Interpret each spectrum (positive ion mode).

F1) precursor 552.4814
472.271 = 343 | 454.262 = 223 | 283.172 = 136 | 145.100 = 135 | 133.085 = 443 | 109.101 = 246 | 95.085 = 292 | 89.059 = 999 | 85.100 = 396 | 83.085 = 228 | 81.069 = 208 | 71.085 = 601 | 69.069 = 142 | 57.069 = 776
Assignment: Best ion formula, uncertain: C30H66NO7+. Eluted at 921 s.
Ranked candidates for C30H62O7 [M+NH4]+: CCCCCCCCCCCCCCCCCCOCCOCCOCCOCCOCCOCCO 0.41; CCCCCCCCCCCCCCCCCCC(O)COCCOCCOCCOCCOCCO 0.04; something else 0.55
Peak formulas, by exact mass: m/z 57.069 C4H9+; m/z 69.069 C5H9+; m/z 71.085 C5H11+; m/z 81.069 C6H9+; m/z 83.085 C6H11+; m/z 85.100 C6H13+; m/z 95.085 C7H11+; m/z 109.101 C8H13+; m/z 145.100 C11H13+; m/z 283.172 C12H27O7+

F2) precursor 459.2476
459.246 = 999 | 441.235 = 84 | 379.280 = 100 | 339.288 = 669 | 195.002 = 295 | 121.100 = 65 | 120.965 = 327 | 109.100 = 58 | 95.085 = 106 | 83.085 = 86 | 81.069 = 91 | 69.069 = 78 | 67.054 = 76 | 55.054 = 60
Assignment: Ion formula C21H41NaO7P+; adduct and structure open. Eluted at 921 s.

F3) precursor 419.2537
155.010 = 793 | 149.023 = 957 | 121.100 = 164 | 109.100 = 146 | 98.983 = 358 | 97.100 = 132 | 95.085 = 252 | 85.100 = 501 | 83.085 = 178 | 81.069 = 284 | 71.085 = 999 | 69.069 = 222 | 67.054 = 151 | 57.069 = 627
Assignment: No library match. Formula candidates: C21H40O6P+, score 0.56. If right, neutral C21H39O6P, [M+H]+. If C21H40O6P+: peaks explained: 155.010 C3H8O5P+, 149.023 C8H5O3+, 121.100 C9H13+, 109.100 C8H13+, 98.983 H4O4P+, 97.100 C7H13+, 95.085 C7H11+, 85.100 C6H13+, 83.085 C6H11+, 81.069 C6H9+, 71.085 C5H11+, 69.069 C5H9+, 67.054 C5H7+, 57.069 C4H9+. Eluted at 922 s.

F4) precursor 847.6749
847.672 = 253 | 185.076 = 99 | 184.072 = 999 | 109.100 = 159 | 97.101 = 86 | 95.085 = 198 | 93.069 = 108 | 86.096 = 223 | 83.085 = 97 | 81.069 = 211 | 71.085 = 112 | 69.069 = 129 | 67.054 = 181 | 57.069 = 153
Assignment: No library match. Formula: undetermined. Fragments with one fitting formula: 109.100 C8H13+, 97.101 C7H13+, 95.085 C7H11+, 93.069 C7H9+, 86.096 C5H12N+, 83.085 C6H11+, 81.069 C6H9+, 71.085 C5H11+, 69.069 C5H9+, 67.054 C5H7+, 57.069 C4H9+. Eluted at 922 s.

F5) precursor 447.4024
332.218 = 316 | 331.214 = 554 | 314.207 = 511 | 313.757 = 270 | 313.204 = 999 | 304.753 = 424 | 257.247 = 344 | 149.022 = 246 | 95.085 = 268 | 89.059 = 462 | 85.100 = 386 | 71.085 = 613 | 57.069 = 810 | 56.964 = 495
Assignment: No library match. Formula: undetermined. Fragments with one fitting formula: 95.085 C7H11+, 89.059 C4H9O2+, 85.100 C6H13+, 71.085 C5H11+, 57.069 C4H9+. Possible markers: 89.059 (polyethylene glycol unit). Eluted at 925 s.

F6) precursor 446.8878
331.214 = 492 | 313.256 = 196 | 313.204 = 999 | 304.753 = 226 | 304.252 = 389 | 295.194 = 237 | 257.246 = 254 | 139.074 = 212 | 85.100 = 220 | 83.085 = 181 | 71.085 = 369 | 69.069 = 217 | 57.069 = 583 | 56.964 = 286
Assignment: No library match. Formula: undetermined. Fragments with one fitting formula: 139.074 C8H11O2+, 85.100 C6H13+, 83.085 C6H11+, 71.085 C5H11+, 69.069 C5H9+, 57.069 C4H9+. Eluted at 925 s.

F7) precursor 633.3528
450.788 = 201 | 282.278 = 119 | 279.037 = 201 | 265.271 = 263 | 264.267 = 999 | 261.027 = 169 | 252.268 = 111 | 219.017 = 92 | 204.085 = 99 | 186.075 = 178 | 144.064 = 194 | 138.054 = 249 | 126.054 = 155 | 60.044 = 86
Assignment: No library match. Formula: undetermined. Fragments with one fitting formula: 144.064 C6H10NO3+, 138.054 C7H8NO2+, 126.054 C6H8NO2+, 60.044 C2H6NO+. Eluted at 926 s.

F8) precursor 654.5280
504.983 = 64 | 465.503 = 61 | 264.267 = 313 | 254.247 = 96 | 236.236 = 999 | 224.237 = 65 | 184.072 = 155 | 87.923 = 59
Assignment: Best ion formula, uncertain: C38H72NO7+. Eluted at 927 s.
Peak formulas, by exact mass: m/z 184.072 C9H12O4+•; m/z 236.236 C16H30N+; m/z 264.267 C18H34N+

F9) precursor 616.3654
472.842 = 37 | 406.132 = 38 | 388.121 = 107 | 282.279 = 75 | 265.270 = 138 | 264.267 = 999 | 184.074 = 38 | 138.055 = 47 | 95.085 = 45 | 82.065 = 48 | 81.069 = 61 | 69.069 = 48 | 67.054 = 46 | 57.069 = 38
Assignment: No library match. Formula candidates: C31H54NO11+, score 0.20. Fragments with one fitting formula: 81.069 C6H9+. Eluted at 930 s.

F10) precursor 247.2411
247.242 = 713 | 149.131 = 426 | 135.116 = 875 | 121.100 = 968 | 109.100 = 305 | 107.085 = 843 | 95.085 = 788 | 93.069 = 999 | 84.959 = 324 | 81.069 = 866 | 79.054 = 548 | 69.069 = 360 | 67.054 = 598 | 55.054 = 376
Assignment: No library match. Formula candidates: C18H31+, score 0.83. If C18H31+: fragment formulas: 149.131 C11H17+, 135.116 C10H15+, 121.100 C9H13+, 109.100 C8H13+, 107.085 C8H11+, 95.085 C7H11+, 93.069 C7H9+, 81.069 C6H9+, 79.054 C6H7+, 69.069 C5H9+, 67.054 C5H7+, 55.054 C4H7+. Eluted at 938 s.

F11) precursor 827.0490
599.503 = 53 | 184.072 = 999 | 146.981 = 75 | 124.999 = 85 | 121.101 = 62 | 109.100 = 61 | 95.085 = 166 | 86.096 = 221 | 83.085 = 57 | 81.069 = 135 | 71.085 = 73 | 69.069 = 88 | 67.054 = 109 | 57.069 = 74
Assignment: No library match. Formula: undetermined. Fragments with one fitting formula: 121.101 C9H13+, 109.100 C8H13+, 95.085 C7H11+, 86.096 C5H12N+, 83.085 C6H11+, 81.069 C6H9+, 71.085 C5H11+, 69.069 C5H9+, 67.054 C5H7+, 57.069 C4H9+. Eluted at 944 s.

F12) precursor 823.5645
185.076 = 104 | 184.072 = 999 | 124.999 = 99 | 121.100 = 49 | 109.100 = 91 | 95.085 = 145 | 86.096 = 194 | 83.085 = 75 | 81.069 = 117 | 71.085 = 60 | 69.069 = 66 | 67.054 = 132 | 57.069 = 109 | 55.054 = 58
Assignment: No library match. Formula: undetermined. Fragments with one fitting formula: 109.100 C8H13+, 95.085 C7H11+, 86.096 C5H12N+, 83.085 C6H11+, 81.069 C6H9+, 71.085 C5H11+, 69.069 C5H9+, 67.054 C5H7+, 57.069 C4H9+, 55.054 C4H7+. Eluted at 945 s.

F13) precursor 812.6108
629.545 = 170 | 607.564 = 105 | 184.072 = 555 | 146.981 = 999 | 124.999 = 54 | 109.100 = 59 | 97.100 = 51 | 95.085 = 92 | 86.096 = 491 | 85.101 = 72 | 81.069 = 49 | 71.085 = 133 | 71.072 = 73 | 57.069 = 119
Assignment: Best ion formula, uncertain: C46H87NO8P+. A better scan would help confirm this. Eluted at 945 s.
Peak formulas, by exact mass: m/z 57.069 C4H9+; m/z 71.085 C5H11+; m/z 81.069 C6H9+; m/z 85.101 C6H13+; m/z 86.096 C5H12N+; m/z 95.085 C7H11+; m/z 97.100 C7H13+; m/z 109.100 C8H13+; m/z 124.999 C2H6O4P+; m/z 184.072 C5H15NO4P+; m/z 607.564 C42H73NO+•; m/z 629.545 C41H73O4+

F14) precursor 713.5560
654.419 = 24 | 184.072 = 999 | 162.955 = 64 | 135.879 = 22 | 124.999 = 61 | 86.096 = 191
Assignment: Best ion formula, uncertain: C40H78N2O6P+. Eluted at 945 s.
Peak formulas, by exact mass: m/z 86.096 C5H12N+; m/z 124.999 C2H6O4P+; m/z 184.072 C5H15NO4P+

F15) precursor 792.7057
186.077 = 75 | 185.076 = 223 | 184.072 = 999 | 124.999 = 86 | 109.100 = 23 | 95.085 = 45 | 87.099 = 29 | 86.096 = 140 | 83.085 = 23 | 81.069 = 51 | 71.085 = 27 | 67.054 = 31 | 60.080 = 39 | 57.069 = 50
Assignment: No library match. Formula: undetermined. Fragments with one fitting formula: 86.096 C5H12N+, 81.069 C6H9+, 57.069 C4H9+. Eluted at 946 s.

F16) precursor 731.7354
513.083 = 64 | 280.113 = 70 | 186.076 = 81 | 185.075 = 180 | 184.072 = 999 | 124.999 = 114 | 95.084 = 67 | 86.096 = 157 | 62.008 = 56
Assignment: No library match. Formula: undetermined. Fragments with one fitting formula: 95.084 C7H11+, 86.096 C5H12N+. Eluted at 947 s.

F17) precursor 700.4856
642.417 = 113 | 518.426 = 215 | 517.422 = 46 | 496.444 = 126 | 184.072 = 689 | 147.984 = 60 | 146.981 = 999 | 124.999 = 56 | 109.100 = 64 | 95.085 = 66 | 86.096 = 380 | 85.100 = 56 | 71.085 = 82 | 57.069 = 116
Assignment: Likely the lipid PC 28:0 (C36H72NO8P, [M+Na]+). Eluted at 948 s.
Peak formulas, by exact mass: m/z 57.069 C4H9+; m/z 71.085 C5H11+; m/z 85.100 C6H13+; m/z 86.096 C5H12N+; m/z 95.085 C7H11+; m/z 109.100 C8H13+; m/z 146.981 C2H5NaO4P+; m/z 517.422 C33H57O4+

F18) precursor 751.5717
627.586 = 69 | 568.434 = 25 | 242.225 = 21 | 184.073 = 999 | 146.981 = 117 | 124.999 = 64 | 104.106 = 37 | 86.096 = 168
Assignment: Likely the lipid SM 38:5;O2 (C43H79N2O6P, [M+H]+). Eluted at 950 s.
Peak formulas, by exact mass: m/z 86.096 C5H12N+; m/z 124.999 C2H6O4P+; m/z 184.073 C5H15NO4P+

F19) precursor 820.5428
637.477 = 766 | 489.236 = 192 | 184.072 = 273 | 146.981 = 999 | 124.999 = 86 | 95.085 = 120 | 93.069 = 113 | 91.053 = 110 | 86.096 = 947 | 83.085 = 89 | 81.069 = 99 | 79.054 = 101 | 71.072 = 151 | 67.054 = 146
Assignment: C44H80NNaO9P+; most likely C44H80NO9P as [M+Na]+. No structure assigned. Eluted at 950 s.
Peak formulas, by exact mass: m/z 67.054 C5H7+; m/z 79.054 C6H7+; m/z 81.069 C6H9+; m/z 83.085 C6H11+; m/z 86.096 C5H12N+; m/z 91.053 C7H7+; m/z 93.069 C7H9+; m/z 95.085 C7H11+; m/z 146.981 C2H5NaO4P+

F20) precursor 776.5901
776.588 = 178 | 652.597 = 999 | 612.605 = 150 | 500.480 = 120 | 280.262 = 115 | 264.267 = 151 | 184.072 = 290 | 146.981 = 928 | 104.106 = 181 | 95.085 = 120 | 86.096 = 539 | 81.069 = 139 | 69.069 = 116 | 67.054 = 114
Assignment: Best ion formula, uncertain: C44H84NNaO6P+. Another ion of the same compound would help confirm this. Eluted at 952 s.
Peak formulas, by exact mass: m/z 67.054 C5H7+; m/z 69.069 C5H9+; m/z 81.069 C6H9+; m/z 86.096 C5H12N+; m/z 95.085 C7H11+; m/z 104.106 C5H14NO+; m/z 146.981 C2H5NaO4P+; m/z 264.267 C18H34N+; m/z 280.262 C18H34NO+; m/z 500.480 C34H62NO+; m/z 612.605 C42H78NO+; m/z 652.597 C42H79NNaO2+; m/z 776.588 C44H84NNaO6P+ precursor

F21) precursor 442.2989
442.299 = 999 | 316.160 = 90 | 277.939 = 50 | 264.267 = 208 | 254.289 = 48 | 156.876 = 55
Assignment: Best ion formula, uncertain: C26H42NaO4+. The selected precursor is its M+1 isotope peak. Eluted at 964 s.

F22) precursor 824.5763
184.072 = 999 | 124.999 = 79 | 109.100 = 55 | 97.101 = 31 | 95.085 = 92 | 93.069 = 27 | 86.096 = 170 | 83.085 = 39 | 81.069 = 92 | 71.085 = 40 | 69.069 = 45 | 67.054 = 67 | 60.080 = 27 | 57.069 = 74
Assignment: Likely the lipid PC 38:5;O (C46H82NO9P, [M+H]+). Eluted at 964 s.
Peak formulas, by exact mass: m/z 57.069 C4H9+; m/z 67.054 C5H7+; m/z 69.069 C5H9+; m/z 71.085 C5H11+; m/z 81.069 C6H9+; m/z 86.096 C5H12N+; m/z 95.085 C7H11+; m/z 109.100 C8H13+; m/z 124.999 C2H6O4P+; m/z 184.072 C5H15NO4P+

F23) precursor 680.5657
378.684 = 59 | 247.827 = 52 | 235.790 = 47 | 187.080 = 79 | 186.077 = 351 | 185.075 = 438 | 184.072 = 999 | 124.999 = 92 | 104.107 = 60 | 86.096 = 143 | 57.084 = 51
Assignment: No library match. Formula: undetermined. Fragments with one fitting formula: 104.107 C5H14NO+, 86.096 C5H12N+. Eluted at 969 s.

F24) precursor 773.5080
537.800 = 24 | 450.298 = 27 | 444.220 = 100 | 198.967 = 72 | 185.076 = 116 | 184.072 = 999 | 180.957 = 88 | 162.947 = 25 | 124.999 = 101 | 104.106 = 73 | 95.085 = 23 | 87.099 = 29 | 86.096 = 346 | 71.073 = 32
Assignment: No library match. Formula: undetermined. Fragments with one fitting formula: 104.106 C5H14NO+, 86.096 C5H12N+. Eluted at 974 s.

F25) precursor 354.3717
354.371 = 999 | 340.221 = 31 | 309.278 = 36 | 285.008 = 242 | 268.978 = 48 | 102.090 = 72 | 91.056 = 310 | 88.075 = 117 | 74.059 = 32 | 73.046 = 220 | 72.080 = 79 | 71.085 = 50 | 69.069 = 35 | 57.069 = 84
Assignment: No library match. Formula: undetermined. Fragments with one fitting formula: 102.090 C5H12NO+, 88.075 C4H10NO+, 74.059 C3H8NO+, 72.080 C4H10N+, 71.085 C5H11+, 69.069 C5H9+, 57.069 C4H9+. Eluted at 975 s.

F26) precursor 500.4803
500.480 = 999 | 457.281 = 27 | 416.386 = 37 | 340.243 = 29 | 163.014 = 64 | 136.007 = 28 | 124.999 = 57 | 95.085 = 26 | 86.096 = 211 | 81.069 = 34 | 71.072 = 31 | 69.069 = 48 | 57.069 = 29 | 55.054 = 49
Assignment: Best ion formula, uncertain: C34H62NO+. Eluted at 976 s.
Peak formulas, by exact mass: m/z 55.054 C4H7+; m/z 57.069 C4H9+; m/z 69.069 C5H9+; m/z 81.069 C6H9+; m/z 86.096 C5H12N+; m/z 95.085 C7H11+; m/z 416.386 C28H50NO+; m/z 500.480 C34H62NO+ precursor

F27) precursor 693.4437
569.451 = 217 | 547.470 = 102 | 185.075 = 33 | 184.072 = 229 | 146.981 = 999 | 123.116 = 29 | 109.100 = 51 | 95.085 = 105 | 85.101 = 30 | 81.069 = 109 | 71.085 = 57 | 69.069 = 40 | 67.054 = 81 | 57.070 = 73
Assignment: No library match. Formula: undetermined. Fragments with one fitting formula: 109.100 C8H13+, 95.085 C7H11+, 81.069 C6H9+, 71.085 C5H11+, 67.054 C5H7+, 57.070 C4H9+. Eluted at 981 s.

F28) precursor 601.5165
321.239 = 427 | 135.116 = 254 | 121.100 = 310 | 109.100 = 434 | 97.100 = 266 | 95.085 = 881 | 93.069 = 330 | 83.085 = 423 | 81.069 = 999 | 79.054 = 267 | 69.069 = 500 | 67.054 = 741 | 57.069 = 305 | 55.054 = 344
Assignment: C39H69O4+; most likely C39H70O5 as [M+H-H2O]+. No structure assigned. Eluted at 983 s.
Peak formulas, by exact mass: m/z 55.054 C4H7+; m/z 57.069 C4H9+; m/z 67.054 C5H7+; m/z 69.069 C5H9+; m/z 79.054 C6H7+; m/z 81.069 C6H9+; m/z 83.085 C6H11+; m/z 93.069 C7H9+; m/z 95.085 C7H11+; m/z 97.100 C7H13+; m/z 109.100 C8H13+; m/z 121.100 C9H13+; m/z 135.116 C10H15+

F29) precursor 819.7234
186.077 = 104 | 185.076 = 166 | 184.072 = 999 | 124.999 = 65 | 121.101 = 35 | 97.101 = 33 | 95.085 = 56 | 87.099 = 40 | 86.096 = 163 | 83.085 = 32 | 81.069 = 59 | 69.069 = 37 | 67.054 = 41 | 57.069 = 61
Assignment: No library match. Formula: undetermined. Fragments with one fitting formula: 95.085 C7H11+, 86.096 C5H12N+, 81.069 C6H9+, 57.069 C4H9+. Eluted at 984 s.

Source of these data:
Organism: Homo sapiens
Acquired on: Orbitrap Fusion Lumos
This injection: material: plasma (NIST RM 8231 suite); method: C18 HSS T3, positive mode; group: suite 1 material B; extract: cold ethanol protein precipitation
Study: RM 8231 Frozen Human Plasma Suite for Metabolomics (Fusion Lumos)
